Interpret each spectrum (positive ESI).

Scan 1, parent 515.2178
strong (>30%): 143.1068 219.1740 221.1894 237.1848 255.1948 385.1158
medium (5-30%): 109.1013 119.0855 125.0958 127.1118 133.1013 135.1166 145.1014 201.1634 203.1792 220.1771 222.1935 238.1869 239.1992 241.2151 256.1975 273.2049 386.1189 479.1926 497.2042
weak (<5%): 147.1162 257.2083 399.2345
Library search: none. Ranked ion formulas (unconfirmed): C30H31N2O6+ 0.64. Top candidate: [M+H]+ of C30H30N2O6. Assuming C30H31N2O6+: fragment formulas: 497.2042 C30H29N2O5+, 479.1926 C30H27N2O4+, 385.1158 C23H17N2O4+, 219.1740 C15H23O+, 203.1792 C15H23+, 201.1634 C15H21+, 147.1162 C11H15+, 145.1014 C11H13+, 143.1068 C8H15O2+, 133.1013 C10H13+, 127.1118 C8H15O+, 125.0958 C8H13O+, 119.0855 C9H11+, 109.1013 C8H13+. It comes off at 0.4 min.

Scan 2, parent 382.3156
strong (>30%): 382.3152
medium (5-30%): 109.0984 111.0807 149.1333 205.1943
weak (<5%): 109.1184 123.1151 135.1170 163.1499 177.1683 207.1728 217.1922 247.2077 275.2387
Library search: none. No confident formula. It comes off at 13.0 min.

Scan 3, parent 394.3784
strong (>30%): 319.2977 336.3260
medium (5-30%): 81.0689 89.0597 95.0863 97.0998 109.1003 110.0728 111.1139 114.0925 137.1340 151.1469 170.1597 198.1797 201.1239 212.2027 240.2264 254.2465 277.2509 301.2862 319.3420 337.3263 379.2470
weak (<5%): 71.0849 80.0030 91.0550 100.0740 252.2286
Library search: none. Ranked ion formulas (unconfirmed): C24H48N3O+ 0.24. Low-mass fragments fit 95.0863 C7H11+, 89.0597 C4H9O2+. It comes off at 11.3 min.

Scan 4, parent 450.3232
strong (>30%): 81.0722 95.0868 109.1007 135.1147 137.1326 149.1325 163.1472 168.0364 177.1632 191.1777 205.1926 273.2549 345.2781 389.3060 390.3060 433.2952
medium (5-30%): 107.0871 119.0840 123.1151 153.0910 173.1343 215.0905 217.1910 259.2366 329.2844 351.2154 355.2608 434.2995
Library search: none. No confident formula. Neutral losses: NH3 to 433.2952. Low-mass fragments fit 137.1326 C10H17+, 109.1007 C8H13+. It comes off at 10.2 min.

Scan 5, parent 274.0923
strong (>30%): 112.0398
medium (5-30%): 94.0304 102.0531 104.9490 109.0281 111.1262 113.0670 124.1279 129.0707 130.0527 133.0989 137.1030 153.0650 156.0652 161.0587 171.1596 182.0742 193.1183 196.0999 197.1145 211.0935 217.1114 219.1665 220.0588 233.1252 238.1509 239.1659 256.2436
Tentative composition C11H16NO7+. Some main peaks are unassigned, so the spectrum may be mixed. It comes off at 0.6 min.

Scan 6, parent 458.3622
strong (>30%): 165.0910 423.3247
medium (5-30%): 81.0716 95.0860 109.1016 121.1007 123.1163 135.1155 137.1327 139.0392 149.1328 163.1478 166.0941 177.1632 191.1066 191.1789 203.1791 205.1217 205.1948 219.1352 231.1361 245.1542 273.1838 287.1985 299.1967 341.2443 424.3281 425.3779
C29H48NO3+; most likely C29H44O3 as [M+NH4]+. No structure assigned. (p = 0.78). It comes off at 12.7 min.
Ranked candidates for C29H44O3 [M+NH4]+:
Vatiquinone, CC(C)=CCCC(C)=CCCC(C)=CCCC(C)(O)CCC1=C(C)C(=O)C(C)=C(C)C1=O (0.16)
CC(C)=CCCC(C)=CCCC(C)=CCCC1(C)CCc2c(CO)c(O)c(C)c(C)c2O1 (0.07)
13'-hydroxy-alpha-tocotrienol, CC(=CCCC(C)=CCCC(C)=CCCC1(C)CCc2c(C)c(O)c(C)c(C)c2O1)CO (0.03)
other (0.74)
Peak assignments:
423.3247: C29H43O2+ loss of H2O + NH3
287.1985: C19H27O2+
273.1838: C18H25O2+
245.1542: C16H21O2+
231.1361: C15H19O2+
205.1948: C15H25+
205.1217: C13H17O2+
203.1791: C15H23+
191.1789: C14H23+
191.1066: C12H15O2+
177.1632: C13H21+
165.0910: C10H13O2+
139.0392: C7H7O3+
137.1327: C10H17+
109.1016: C8H13+
95.0860: C7H11+

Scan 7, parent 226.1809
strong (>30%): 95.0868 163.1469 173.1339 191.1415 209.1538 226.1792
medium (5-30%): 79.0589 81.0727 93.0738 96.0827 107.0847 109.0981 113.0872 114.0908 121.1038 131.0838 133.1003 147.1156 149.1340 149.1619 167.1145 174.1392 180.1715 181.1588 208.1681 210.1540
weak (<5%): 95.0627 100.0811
Composition C13H24NO2+; not identified further. A better scan would help confirm this. It comes off at 9.8 min.

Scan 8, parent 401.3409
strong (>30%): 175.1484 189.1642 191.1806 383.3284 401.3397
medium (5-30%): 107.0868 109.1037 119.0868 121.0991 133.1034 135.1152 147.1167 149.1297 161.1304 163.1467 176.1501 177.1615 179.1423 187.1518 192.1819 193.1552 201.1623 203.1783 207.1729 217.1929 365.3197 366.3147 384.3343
C27H45O2+; most likely C27H44O2 as [M+H]+. No structure assigned. (p = 0.80). It comes off at 9.8 min.
Ranked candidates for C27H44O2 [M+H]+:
CC1(C)C(O)CCC2(C)C1CCC1(C)C2CCC2C1(C)CCC1(C)CCC3OC321 (0.10)
CC12CCC(=O)C1C1CCC3C4(C)CCC(O)C(C)(C)C4CCC3(C)C1(C)CC2 (0.09)
other (0.81)
Peak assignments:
401.3397: precursor
383.3284: C27H43O+ loss of H2O
365.3197: C27H41+ loss of 2 H2O
207.1729: C14H23O+
203.1783: C15H23+
201.1623: C15H21+
191.1806: C14H23+
189.1642: C14H21+
179.1423: C12H19O+
175.1484: C13H19+
147.1167: C11H15+

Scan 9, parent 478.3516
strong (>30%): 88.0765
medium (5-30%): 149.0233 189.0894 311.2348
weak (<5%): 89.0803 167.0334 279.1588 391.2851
Tentative composition C28H48NO5+. (p = 0.61). It comes off at 13.3 min.
Ranked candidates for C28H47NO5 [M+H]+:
CC(CCC(=O)N(CCO)CCO)C1CCC2C3C(=O)CC4CC(O)CCC4(C)C3CCC12C (in silico) (0.10)
other (0.90)
Peak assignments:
167.0334: C8H7O4+
149.0233: C8H5O3+
88.0765: C4H10NO+

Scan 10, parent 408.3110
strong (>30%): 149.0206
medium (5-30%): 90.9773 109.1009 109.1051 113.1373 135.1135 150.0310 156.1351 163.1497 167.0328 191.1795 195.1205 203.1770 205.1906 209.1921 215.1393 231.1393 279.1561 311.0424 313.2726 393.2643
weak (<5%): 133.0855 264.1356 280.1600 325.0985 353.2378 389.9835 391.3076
Tentative composition C24H42NO4+. Some main peaks are unassigned, so the spectrum may be mixed. It comes off at 13.4 min.

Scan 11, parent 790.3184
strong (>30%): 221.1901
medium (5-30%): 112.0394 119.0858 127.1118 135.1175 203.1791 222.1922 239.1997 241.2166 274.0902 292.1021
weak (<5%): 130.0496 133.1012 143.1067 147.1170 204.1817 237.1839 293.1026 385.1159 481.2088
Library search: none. No confident formula. Low-mass fragments fit 119.0858 C9H11+, 112.0394 C5H6NO2+. It comes off at 0.4 min.

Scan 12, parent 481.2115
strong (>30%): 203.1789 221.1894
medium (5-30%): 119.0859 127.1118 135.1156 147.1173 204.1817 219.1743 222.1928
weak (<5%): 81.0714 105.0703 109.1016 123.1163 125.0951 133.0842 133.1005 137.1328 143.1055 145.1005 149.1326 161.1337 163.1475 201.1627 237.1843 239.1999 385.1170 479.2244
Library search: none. No confident formula. Low-mass fragments fit 147.1173 C11H15+, 119.0859 C9H11+. It comes off at 0.5 min.

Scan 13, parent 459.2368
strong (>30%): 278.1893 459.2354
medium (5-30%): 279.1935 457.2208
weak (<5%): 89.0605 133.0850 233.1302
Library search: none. Ranked ion formulas (unconfirmed): C26H35O7+ 0.41. It comes off at 0.5 min.

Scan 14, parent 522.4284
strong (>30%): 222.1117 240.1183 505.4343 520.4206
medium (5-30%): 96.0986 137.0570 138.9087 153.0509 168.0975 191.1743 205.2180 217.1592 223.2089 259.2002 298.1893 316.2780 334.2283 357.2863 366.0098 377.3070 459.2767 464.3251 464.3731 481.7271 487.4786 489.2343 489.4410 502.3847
Composition C30H56N3O4+; not identified further. Another ion of the same compound would help confirm this. It comes off at 13.8 min.

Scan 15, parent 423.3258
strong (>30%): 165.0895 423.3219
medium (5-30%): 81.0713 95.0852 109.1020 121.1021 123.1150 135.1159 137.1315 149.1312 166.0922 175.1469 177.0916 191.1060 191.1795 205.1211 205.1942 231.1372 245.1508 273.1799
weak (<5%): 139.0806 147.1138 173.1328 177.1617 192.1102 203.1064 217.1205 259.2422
Composition C29H43O2+; not identified further. It comes off at 12.7 min.

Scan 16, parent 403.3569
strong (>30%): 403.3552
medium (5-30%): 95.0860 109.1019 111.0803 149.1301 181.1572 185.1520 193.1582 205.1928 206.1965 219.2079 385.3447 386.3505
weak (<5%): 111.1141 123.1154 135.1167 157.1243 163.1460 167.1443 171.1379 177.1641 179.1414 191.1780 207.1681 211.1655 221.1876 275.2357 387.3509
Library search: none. No confident formula. Neutral losses: H2O to 385.3447. Low-mass fragments fit 109.1019 C8H13+, 95.0860 C7H11+. It comes off at 11.1 min.

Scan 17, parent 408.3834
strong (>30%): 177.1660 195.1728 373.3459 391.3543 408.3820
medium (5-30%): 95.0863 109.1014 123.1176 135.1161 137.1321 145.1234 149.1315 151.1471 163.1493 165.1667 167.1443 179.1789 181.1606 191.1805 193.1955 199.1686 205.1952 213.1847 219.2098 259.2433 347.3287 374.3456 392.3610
C26H50NO2+; most likely C26H46O2 as [M+NH4]+. No structure assigned. (p = 0.85). It comes off at 10.8 min.
Peak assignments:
408.3820: precursor
391.3543: C26H47O2+ loss of NH3
373.3459: C26H45O+ loss of H2O + NH3
347.3287: C24H43O+ loss of C2H7NO
219.2098: C16H27+
213.1847: C13H25O2+
205.1952: C15H25+
199.1686: C12H23O2+
195.1728: C13H23O+
193.1955: C14H25+
191.1805: C14H23+
179.1789: C13H23+
151.1471: C11H19+
137.1321: C10H17+
109.1014: C8H13+
95.0863: C7H11+

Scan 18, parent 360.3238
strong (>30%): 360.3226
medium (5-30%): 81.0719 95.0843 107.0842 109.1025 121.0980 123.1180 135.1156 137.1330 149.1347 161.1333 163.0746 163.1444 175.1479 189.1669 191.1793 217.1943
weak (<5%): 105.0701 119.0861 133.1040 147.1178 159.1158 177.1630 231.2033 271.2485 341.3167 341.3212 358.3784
Composition C22H43NNaO+; not identified further. Another ion of the same compound would help confirm this. It comes off at 12.9 min.

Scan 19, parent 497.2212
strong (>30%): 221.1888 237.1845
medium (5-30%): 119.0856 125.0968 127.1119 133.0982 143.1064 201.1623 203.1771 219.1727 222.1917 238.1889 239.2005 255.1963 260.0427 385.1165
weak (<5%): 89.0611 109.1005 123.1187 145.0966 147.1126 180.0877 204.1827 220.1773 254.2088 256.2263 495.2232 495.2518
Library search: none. No confident formula. Low-mass fragments fit 125.0968 C8H13O+, 119.0856 C9H11+. It comes off at 0.5 min.

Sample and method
Source given for the study: eudicotyledons
Acquired on: Maxis II q-TOF
Preparation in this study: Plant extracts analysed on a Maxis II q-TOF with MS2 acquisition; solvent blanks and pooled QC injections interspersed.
Sample metadata: material: stem
Study: Various plant parts
Accession: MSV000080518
